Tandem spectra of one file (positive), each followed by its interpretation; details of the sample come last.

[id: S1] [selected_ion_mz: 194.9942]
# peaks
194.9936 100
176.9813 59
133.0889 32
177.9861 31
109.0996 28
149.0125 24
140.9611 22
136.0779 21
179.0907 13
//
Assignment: Likely inorganic or metal-containing ion. A better scan would help confirm this. Confidence 0.72. Eluted at 89 s.

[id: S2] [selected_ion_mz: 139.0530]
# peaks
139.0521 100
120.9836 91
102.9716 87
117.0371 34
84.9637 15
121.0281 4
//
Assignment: Likely inorganic or metal-containing ion. Confidence 0.80. Eluted at 102 s.

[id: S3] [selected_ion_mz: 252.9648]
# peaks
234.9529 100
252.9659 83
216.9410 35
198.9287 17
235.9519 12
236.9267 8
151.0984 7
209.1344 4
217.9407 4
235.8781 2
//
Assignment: Likely inorganic or metal-containing ion. Confidence 0.80. Eluted at 94 s.

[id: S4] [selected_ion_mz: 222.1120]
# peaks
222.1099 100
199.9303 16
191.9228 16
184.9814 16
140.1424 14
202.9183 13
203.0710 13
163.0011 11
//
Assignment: Composition C10H17NNaO3+; not identified further. This ion alone may not settle the call. Eluted at 124 s.

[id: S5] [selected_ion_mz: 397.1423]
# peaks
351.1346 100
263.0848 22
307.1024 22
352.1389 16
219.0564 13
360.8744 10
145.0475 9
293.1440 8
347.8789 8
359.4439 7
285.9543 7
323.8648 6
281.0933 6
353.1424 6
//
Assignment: Neutral losses: CH2O2 to 351.1346. Candidate ion formulas, none certain: C21H21N2O6+, score 0.36. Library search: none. Eluted at 114 s.

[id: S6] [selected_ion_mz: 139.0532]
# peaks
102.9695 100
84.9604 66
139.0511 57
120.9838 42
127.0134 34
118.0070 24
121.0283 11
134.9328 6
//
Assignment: Likely inorganic or metal-containing ion. Confidence 0.80. Eluted at 98 s.

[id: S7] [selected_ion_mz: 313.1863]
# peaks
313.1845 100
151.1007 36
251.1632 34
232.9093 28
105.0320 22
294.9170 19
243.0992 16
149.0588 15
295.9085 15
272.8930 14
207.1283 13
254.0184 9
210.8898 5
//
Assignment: Composition C13H29O8+; not identified further. A better scan would help confirm this. Much of the strong signal is not assigned to this ion. Eluted at 113 s.

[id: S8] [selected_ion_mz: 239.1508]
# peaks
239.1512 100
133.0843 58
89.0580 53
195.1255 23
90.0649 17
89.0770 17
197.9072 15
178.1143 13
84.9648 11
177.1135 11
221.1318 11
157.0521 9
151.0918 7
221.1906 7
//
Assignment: Composition C10H23O6+; not identified further. A better scan would help confirm this. Eluted at 81 s.

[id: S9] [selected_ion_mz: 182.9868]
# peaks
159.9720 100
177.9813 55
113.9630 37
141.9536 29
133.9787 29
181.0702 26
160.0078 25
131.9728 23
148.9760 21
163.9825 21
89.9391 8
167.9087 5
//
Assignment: Likely inorganic or metal-containing ion. A better scan would help confirm this. Confidence 0.78. Eluted at 75 s.

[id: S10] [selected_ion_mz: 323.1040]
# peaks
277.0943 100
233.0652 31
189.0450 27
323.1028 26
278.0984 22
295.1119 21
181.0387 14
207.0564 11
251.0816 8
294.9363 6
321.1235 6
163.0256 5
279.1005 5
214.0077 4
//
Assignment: Tentative composition C18H15N2O4+. A better scan would help confirm this. Confidence 0.73. Eluted at 85 s.
Peaks:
323.1028 precursor
277.0943 C17H13N2O2+
251.0816 C15H11N2O2+
207.0564 C13H7N2O+
Ranked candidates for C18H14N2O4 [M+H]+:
0.12 CC(C(=O)O)N1C(=O)c2ccccc2N2C(=O)c3ccccc3C21 (in silico)
0.88 none of these

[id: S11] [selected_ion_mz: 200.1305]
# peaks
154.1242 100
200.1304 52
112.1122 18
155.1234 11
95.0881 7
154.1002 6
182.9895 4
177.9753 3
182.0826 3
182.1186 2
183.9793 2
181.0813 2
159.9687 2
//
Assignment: C10H18NO3+; most likely C10H17NO3 as [M+H]+. No structure assigned. Class: Carboxylic acids and derivatives. A better scan would help confirm this. Confidence 0.91. Eluted at 122 s.
Peaks:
200.1304 precursor
154.1242 C9H16NO+
112.1122 C7H14N+
Ranked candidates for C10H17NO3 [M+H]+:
0.25 4-(acetamidomethyl)cyclohexane-1-carboxylic acid, CC(=O)NCC1CCC(C(=O)O)CC1
0.06 1-acetamido-4-methylcyclohexane-1-carboxylic acid, CC(=O)NC1(C(=O)O)CCC(C)CC1
0.05 2-acetamido-2-cyclohexylacetic acid, CC(=O)NC(C(=O)O)C1CCCCC1
0.64 none of these

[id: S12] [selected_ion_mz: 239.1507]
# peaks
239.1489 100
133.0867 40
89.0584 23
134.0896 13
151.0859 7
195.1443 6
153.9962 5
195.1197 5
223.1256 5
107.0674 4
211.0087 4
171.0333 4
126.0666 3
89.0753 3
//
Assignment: [M+H]+ of C10H22O6; best candidate, uncertain: pentaethylene glycol, OCCOCCOCCOCCOCCO. Confidence 0.52. Eluted at 82 s.
Peaks:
239.1489 precursor
133.0867 C6H13O3+
89.0584 C4H9O2+
Ranked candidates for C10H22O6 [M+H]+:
0.52 pentaethylene glycol, OCCOCCOCCOCCOCCO
0.48 none of these

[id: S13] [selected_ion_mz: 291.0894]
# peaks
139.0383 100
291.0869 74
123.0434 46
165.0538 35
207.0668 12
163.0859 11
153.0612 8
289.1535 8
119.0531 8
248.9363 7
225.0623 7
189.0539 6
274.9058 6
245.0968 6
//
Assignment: [M+H]+ of C15H14O6, probably epicatechin, Oc1cc(O)c2c(c1)OC(c1ccc(O)c(O)c1)C(O)C2. Class: Flavonoids. Confidence 0.80. Eluted at 125 s.
Peaks:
291.0869 precursor
207.0668 C11H11O4+
189.0539 C11H9O3+
165.0538 C9H9O3+
139.0383 C7H7O3+
123.0434 C7H7O2+
Ranked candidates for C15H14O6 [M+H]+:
0.80 epicatechin, Oc1cc(O)c2c(c1)OC(c1ccc(O)c(O)c1)C(O)C2
0.20 none of these

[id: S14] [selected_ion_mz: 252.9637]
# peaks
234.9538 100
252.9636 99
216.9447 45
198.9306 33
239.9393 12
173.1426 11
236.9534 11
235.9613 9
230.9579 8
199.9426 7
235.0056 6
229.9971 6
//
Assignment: Likely inorganic or metal-containing ion. Confidence 0.80. Eluted at 95 s.

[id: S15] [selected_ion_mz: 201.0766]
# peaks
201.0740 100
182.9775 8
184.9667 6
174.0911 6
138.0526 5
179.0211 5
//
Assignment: Likely inorganic or metal-containing ion. A better scan would help confirm this. Confidence 0.78. Eluted at 98 s.

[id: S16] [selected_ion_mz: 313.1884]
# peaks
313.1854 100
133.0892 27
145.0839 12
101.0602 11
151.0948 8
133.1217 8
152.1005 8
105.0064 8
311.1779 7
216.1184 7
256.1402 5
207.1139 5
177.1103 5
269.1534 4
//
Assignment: Composition C13H29O8+; not identified further. A better scan would help confirm this. Eluted at 120 s.

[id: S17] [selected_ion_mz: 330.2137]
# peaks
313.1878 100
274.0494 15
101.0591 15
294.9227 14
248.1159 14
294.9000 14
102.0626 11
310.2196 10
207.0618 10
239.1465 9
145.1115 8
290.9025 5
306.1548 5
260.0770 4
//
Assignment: Tentative composition C13H32NO8+. This ion alone may not settle the call. Confidence 0.80. Eluted at 114 s.
Peaks:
313.1878 C13H29O8+
239.1465 C10H23O6+
101.0591 C5H9O2+

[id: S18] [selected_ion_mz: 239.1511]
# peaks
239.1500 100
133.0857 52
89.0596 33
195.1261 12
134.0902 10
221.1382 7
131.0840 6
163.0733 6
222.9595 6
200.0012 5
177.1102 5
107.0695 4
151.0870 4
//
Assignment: [M+H]+ of C10H22O6, probably pentaethylene glycol, OCCOCCOCCOCCOCCO. Class: Organooxygen compounds. Confidence 0.90. Eluted at 84 s.
Peaks:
239.1500 precursor
221.1382 C10H21O5+
177.1102 C8H17O4+
133.0857 C6H13O3+
131.0840 C10H11+
107.0695 C4H11O3+
89.0596 C4H9O2+
Ranked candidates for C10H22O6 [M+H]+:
0.90 pentaethylene glycol, OCCOCCOCCOCCOCCO
0.10 none of these

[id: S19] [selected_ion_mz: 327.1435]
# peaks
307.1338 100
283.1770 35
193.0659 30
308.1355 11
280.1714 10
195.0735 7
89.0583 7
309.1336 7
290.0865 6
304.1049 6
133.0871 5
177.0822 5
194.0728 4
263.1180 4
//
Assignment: Tentative composition C14H24NaO7+. The call may need more than this one scan. Much of the strong signal is not assigned to this ion. Eluted at 128 s.

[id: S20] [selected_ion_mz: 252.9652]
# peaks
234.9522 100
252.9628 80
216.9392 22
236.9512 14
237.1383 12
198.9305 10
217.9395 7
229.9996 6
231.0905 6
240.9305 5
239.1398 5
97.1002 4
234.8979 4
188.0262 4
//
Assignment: Likely inorganic or metal-containing ion. Confidence 0.80. Eluted at 97 s.

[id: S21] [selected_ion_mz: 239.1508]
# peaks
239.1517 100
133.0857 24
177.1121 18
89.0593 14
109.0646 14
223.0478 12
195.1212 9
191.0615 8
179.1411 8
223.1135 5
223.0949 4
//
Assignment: [M+H]+ of C10H22O6; best candidate, uncertain: pentaethylene glycol, OCCOCCOCCOCCOCCO. Confidence 0.69. Eluted at 80 s.
Peaks:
239.1517 precursor
195.1212 C8H19O5+
177.1121 C8H17O4+
133.0857 C6H13O3+
109.0646 C7H9O+
89.0593 C4H9O2+
Ranked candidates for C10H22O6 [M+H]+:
0.69 pentaethylene glycol, OCCOCCOCCOCCOCCO
0.31 none of these

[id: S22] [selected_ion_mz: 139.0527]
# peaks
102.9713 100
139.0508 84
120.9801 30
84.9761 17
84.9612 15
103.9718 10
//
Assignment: Likely inorganic or metal-containing ion. A better scan would help confirm this. Confidence 0.78. Eluted at 99 s.

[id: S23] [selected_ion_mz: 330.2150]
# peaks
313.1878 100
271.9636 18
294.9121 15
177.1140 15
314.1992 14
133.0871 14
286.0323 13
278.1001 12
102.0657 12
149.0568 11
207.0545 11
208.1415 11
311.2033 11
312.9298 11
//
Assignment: Neutral losses: NH3 to 313.1878. Candidate ion formulas, none certain: C19H28N3O2+, score 0.33. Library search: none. Eluted at 115 s.

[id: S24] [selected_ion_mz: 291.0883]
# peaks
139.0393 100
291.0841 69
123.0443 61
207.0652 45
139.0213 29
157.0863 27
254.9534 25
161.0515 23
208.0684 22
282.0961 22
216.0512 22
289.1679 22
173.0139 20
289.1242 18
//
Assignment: [M+H]+ of C15H14O6; a weak lead is epicatechin, Oc1cc(O)c2c(c1)OC(c1ccc(O)c(O)c1)C(O)C2 or something close to it. Eluted at 121 s.

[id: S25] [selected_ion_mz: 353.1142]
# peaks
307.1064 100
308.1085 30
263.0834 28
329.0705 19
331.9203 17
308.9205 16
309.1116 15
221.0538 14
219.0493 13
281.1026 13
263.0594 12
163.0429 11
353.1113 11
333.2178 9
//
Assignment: Tentative composition C19H17N2O5+. A better scan would help confirm this. Confidence 0.71. Eluted at 92 s.
Peaks:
353.1113 precursor
307.1064 C18H15N2O3+
263.0834 C16H11N2O2+
221.0538 C10H9N2O4+

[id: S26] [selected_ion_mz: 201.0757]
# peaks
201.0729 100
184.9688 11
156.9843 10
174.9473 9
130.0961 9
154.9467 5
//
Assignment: Likely inorganic or metal-containing ion. A better scan would help confirm this. Confidence 0.78. Eluted at 97 s.

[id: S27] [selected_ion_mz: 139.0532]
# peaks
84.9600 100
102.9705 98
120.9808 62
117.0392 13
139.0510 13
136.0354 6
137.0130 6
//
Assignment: Likely inorganic or metal-containing ion. Confidence 0.80. Eluted at 100 s.

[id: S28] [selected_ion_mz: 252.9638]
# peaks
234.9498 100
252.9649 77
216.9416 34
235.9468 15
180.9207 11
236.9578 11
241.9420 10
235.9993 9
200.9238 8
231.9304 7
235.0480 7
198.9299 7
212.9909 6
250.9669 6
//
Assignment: Likely inorganic or metal-containing ion. Confidence 0.80. Eluted at 92 s.

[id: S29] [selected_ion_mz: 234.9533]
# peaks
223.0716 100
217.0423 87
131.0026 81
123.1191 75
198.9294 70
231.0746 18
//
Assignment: Likely inorganic or metal-containing ion. A better scan would help confirm this. Confidence 0.77. Eluted at 109 s.

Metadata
Organism: Homo sapiens
Mass spectrometer: maXis
Extract: ethanol-water 1:1
Clinical group: healthy
Method: C18 reverse phase, ESI positive, maXis
Material: facial skin swab
Project: Shiseido skin samples
MassIVE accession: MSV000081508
